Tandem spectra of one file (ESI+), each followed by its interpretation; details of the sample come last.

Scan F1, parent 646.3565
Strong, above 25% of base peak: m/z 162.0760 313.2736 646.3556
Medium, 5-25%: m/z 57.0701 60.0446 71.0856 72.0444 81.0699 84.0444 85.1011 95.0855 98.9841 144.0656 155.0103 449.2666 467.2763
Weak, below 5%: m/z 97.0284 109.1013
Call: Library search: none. Candidate ion formulas, none certain: C28H57NO13P+ (score 0.82, explains 100%); C33H53NNaO10+ (score 0.12, explains 100%). Under C28H57NO13P+: assigned ions: 467.2763 C22H44O8P+, 449.2666 C22H42O7P+, 313.2736 C19H37O3+, 162.0760 C6H12NO4+, 155.0103 C3H8O5P+, 144.0656 C6H10NO3+, 109.1013 C8H13+, 98.9841 H4O4P+, 97.0284 C5H5O2+, 95.0855 C7H11+, 85.1011 C6H13+, 84.0444 C4H6NO+, 81.0699 C6H9+, 72.0444 C3H6NO+, 71.0856 C5H11+, 60.0446 C2H6NO+, 57.0701 C4H9+. RT 440 s.

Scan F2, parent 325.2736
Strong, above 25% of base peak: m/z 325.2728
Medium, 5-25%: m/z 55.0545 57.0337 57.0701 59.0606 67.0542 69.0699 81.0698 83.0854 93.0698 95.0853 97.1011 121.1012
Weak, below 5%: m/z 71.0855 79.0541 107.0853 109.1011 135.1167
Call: A weak lead: MG 17:1, C20H38O4, [M+H-H2O]+. (p = 0.74). RT 443 s.
Assigned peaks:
  m/z 55.0545 C4H7+
  m/z 57.0337 C3H5O+
  m/z 57.0701 C4H9+
  m/z 67.0542 C5H7+
  m/z 69.0699 C5H9+
  m/z 71.0855 C5H11+
  m/z 79.0541 C6H7+
  m/z 81.0698 C6H9+
  m/z 83.0854 C6H11+
  m/z 93.0698 C7H9+
  m/z 95.0853 C7H11+
  m/z 97.1011 C7H13+
  m/z 107.0853 C8H11+
  m/z 109.1011 C8H13+
  m/z 121.1012 C9H13+
  m/z 135.1167 C10H15+
  m/z 325.2728 C20H37O3+ (precursor)

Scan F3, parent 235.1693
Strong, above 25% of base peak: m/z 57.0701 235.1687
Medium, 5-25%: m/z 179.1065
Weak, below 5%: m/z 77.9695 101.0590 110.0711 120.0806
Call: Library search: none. Candidate ion formulas, none certain: C15H23O2+ (score 0.55, explains 60%). Under C15H23O2+: peaks explained: 179.1065 C11H15O2+, 101.0590 C5H9O2+, 57.0701 C4H9+. Precursor loses C4H8 to 179.1065. RT 444 s.

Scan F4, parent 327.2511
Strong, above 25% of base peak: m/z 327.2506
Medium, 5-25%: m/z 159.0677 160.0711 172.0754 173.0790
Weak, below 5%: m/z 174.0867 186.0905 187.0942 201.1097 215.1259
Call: Ion formula probably C22H32NO+. The selected precursor is its M+1 isotope peak. RT 447 s.

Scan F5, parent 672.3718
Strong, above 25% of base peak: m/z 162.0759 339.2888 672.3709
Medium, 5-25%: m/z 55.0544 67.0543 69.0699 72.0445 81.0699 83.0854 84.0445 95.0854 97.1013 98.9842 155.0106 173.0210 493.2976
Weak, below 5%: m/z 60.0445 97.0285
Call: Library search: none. Candidate ion formulas, none certain: C30H59NO13P+ (score 0.43, explains 96%); C35H55NNaO10+ (score 0.09, explains 100%). By mass alone: 162.0759 C6H12NO4+, 97.1013 C7H13+, 97.0285 C5H5O2+, 95.0854 C7H11+, 84.0445 C4H6NO+, 83.0854 C6H11+, 81.0699 C6H9+, 72.0445 C3H6NO+, 69.0699 C5H9+, 67.0543 C5H7+, 60.0445 C2H6NO+, 55.0544 C4H7+. RT 448 s.

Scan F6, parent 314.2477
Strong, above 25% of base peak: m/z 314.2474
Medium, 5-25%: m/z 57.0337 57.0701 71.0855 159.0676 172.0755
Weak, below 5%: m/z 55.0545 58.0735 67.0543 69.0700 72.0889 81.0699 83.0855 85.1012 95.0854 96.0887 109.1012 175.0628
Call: Ion formula probably C21H32NO+. (p = 0.80). RT 449 s.
Assigned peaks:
  m/z 55.0545 C4H7+
  m/z 57.0337 C3H5O+
  m/z 57.0701 C4H9+
  m/z 67.0543 C5H7+
  m/z 69.0700 C5H9+
  m/z 71.0855 C5H11+
  m/z 81.0699 C6H9+
  m/z 83.0855 C6H11+
  m/z 85.1012 C6H13+
  m/z 95.0854 C7H11+
  m/z 109.1012 C8H13+
  m/z 159.0676 C10H9NO+•
  m/z 172.0755 C11H10NO+
  m/z 314.2474 C21H32NO+ (precursor)

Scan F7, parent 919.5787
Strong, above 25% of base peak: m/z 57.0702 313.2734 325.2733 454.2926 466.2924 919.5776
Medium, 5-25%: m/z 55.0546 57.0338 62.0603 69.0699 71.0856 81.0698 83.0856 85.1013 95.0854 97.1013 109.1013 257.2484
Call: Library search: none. No formula scored well. By mass alone: 109.1013 C8H13+, 97.1013 C7H13+, 95.0854 C7H11+, 85.1013 C6H13+, 83.0856 C6H11+, 81.0698 C6H9+, 71.0856 C5H11+, 69.0699 C5H9+, 62.0603 C2H8NO+, 57.0702 C4H9+, 57.0338 C3H5O+, 55.0546 C4H7+. RT 450 s.

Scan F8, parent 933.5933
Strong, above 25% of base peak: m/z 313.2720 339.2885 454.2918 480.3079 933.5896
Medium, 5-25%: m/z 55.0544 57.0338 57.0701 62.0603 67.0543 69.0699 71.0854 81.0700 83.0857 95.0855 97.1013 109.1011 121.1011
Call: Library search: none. No formula scored well. By mass alone: 121.1011 C9H13+, 109.1011 C8H13+, 97.1013 C7H13+, 95.0855 C7H11+, 83.0857 C6H11+, 81.0700 C6H9+, 71.0854 C5H11+, 69.0699 C5H9+, 67.0543 C5H7+, 62.0603 C2H8NO+, 57.0701 C4H9+, 57.0338 C3H5O+, 55.0544 C4H7+. RT 457 s.

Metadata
Source: Pseudomonas aeruginosa
Mass spectrometer: Q Exactive
Medium: Lysogeny Broth (LB)
Extract: methanol
Health: cystic fibrosis clinical isolate
Strain: isolate VVP8
Material: culture
Data set: P aeruginosa specialized metabolome
Keywords: cystic fibrosis, pseudomonas
